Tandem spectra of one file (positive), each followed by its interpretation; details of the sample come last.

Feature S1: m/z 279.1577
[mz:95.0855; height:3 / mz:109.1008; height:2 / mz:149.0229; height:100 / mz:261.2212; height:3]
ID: [M+H]+ of C16H22O4; a weak lead is Dibutyl phthalate, CCCCOC(=O)c1ccccc1C(=O)OCCCC or something close to it. Class: Benzene and substituted derivatives. It comes off at 1229 s.
Structure candidates for C16H22O4 [M+H]+, most likely first: 0.52 Dibutyl phthalate, CCCCOC(=O)c1ccccc1C(=O)OCCCC; 0.07 Diisobutyl phthalate, CC(C)COC(=O)c1ccccc1C(=O)OCC(C)C; 0.05 MEHP, CCCCC(CC)COC(=O)c1ccccc1C(=O)O; 0.36 not listed

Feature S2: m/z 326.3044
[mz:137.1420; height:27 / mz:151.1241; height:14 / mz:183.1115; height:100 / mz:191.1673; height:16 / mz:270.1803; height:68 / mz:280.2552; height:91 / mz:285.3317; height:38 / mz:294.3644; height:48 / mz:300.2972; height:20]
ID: The ion is C20H40NO2+. Much of the strong signal is not assigned to this ion. It comes off at 1206 s.

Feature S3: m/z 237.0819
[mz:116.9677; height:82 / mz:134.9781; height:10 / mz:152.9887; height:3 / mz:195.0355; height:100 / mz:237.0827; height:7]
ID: Reads as calcium adduct ion (CaC8H21O3S+). It comes off at 1211 s.

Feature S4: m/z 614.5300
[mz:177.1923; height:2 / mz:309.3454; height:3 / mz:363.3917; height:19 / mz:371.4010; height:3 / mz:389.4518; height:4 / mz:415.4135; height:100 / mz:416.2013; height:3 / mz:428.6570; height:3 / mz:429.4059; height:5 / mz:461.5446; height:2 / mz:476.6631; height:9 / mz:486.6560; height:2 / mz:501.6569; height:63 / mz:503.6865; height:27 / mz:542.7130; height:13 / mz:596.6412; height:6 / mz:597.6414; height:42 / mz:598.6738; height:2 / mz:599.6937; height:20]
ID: Reads as inorganic or metal-containing ion. It comes off at 1229 s.

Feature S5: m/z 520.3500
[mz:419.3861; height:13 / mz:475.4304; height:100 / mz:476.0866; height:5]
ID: Tentative composition C30H51NO4P+. A better scan would help confirm this. Much of the strong signal is not assigned to this ion. It comes off at 1220 s.

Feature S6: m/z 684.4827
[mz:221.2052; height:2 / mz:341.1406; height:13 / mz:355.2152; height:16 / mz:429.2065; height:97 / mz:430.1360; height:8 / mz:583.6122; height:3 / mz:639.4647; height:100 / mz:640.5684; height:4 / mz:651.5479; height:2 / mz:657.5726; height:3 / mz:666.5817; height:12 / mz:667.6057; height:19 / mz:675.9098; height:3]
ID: Reads as siloxane background ion. A better scan would help confirm this. It comes off at 1221 s.

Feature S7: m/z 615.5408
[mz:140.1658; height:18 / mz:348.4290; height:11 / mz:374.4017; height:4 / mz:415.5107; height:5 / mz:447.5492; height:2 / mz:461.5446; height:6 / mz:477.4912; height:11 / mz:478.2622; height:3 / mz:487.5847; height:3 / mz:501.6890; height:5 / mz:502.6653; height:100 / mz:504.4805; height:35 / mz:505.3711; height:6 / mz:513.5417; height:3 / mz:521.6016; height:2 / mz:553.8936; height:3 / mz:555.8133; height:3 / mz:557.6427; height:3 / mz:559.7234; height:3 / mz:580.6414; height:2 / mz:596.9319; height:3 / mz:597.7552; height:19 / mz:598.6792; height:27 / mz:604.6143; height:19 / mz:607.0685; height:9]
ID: Reads as inorganic or metal-containing ion. It comes off at 1206 s.

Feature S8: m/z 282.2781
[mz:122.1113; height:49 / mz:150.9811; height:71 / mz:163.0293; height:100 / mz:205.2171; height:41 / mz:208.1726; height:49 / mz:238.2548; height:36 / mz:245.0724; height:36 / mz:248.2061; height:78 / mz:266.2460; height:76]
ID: C18H36NO+; most likely C18H35NO as [M+H]+. No structure assigned. Much of the strong signal is not assigned to this ion. It comes off at 1210 s.

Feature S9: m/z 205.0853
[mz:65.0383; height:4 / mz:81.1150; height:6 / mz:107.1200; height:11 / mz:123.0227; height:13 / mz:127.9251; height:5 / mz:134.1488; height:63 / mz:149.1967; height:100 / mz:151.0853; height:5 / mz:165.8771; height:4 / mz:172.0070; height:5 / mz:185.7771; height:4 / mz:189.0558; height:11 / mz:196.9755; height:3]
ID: Tentative composition C12H13O3+. A better scan would help confirm this. Much of the strong signal is not assigned to this ion. It comes off at 1194 s.

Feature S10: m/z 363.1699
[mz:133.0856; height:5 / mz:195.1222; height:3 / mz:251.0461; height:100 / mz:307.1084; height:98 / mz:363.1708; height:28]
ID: Losses from the precursor: C4H8 to 307.1084. C20H28O4P+; most likely C20H27O4P as [M+H]+. No structure assigned. Class: Organic phosphoric acids and derivatives. It comes off at 1229 s.
Structure candidates for C20H27O4P [M+H]+, most likely first: 0.28 bis(4-tert-butylphenyl) hydrogen phosphate, CC(C)(C)c1ccc(OP(=O)(O)Oc2ccc(C(C)(C)C)cc2)cc1; 0.08 bis(2-tert-butylphenyl) hydrogen phosphate, CC(C)(C)c1ccccc1OP(=O)(O)Oc1ccccc1C(C)(C)C; 0.64 not listed

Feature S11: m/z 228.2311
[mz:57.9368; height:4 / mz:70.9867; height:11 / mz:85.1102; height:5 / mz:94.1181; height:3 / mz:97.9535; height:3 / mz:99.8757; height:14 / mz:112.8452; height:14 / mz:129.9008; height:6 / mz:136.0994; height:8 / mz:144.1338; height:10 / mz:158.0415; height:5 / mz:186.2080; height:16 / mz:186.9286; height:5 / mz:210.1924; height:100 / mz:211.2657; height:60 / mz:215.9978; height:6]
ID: Tentative composition C14H30NO+. Much of the strong signal is not assigned to this ion. It comes off at 1232 s.

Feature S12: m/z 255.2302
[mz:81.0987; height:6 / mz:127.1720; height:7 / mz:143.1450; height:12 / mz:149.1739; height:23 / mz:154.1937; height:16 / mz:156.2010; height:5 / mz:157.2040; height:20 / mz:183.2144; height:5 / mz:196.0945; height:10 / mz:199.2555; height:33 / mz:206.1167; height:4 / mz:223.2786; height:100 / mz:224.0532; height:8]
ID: Tentative composition C16H31O2+. A better scan would help confirm this. Much of the strong signal is not assigned to this ion. It comes off at 1218 s.

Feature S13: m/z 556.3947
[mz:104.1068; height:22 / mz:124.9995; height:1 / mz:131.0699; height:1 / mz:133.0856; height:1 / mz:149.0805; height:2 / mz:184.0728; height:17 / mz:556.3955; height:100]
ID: Fragments with one fitting formula: 131.0699 C6H11O3+, 104.1068 C5H14NO+. Often a marker: 104.1068 (choline); isomers are possible. Ranked ion formulas (unconfirmed): C27H59NO8P+ 0.37. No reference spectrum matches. It comes off at 1232 s.

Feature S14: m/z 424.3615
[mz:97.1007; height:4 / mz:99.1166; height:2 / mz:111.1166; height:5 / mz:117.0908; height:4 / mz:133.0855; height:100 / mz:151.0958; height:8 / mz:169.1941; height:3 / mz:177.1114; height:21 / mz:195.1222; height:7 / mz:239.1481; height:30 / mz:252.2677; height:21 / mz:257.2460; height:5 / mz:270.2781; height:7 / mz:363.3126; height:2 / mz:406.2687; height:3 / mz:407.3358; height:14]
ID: Losses from the precursor: NH3 to 407.3358. Main product ions: 407.3358 C22H47O6+, 239.1481 C10H23O6+, 195.1222 C8H19O5+, 151.0958 C6H15O4+, 117.0908 C6H13O2+, 111.1166 C8H15+. Likely Laureth-5, CCCCCCCCCCCCOCCOCCOCCOCCOCCO or a close isomer (C22H46O6, [M+NH4]+). Class: Organooxygen compounds. It comes off at 1207 s.
Structure candidates for C22H46O6 [M+NH4]+, most likely first: 0.77 Laureth-5, CCCCCCCCCCCCOCCOCCOCCOCCOCCO; 0.23 not listed

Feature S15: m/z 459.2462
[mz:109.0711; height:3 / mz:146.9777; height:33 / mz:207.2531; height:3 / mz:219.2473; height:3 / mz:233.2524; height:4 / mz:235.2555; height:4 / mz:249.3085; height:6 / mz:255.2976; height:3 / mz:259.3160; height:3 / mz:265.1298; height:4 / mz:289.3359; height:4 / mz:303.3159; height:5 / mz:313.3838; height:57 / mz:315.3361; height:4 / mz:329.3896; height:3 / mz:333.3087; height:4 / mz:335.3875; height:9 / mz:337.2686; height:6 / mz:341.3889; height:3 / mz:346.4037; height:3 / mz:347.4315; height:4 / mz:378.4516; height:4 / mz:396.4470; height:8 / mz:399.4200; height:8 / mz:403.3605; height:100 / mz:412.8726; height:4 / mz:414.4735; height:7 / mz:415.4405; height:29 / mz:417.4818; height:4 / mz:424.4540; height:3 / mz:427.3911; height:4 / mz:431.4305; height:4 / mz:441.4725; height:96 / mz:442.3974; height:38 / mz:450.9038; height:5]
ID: Tentative composition C21H41NaO7P+. A better scan would help confirm this. It comes off at 1201 s.

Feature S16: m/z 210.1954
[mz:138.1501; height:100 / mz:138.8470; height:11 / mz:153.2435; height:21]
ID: The ion is C12H24N3+. A better scan would help confirm this. Much of the strong signal is not assigned to this ion. It comes off at 1231 s.

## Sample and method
Organism: Homo sapiens
MS platform: LTQ Orbitrap Velos
Method: lipidomics LC-MS/MS positive mode, HSS T3 column, LTQ Orbitrap Velos
Material: primary human airway epithelial cells
Time: 36 h
Treatment: icMERS-CoV infection
Data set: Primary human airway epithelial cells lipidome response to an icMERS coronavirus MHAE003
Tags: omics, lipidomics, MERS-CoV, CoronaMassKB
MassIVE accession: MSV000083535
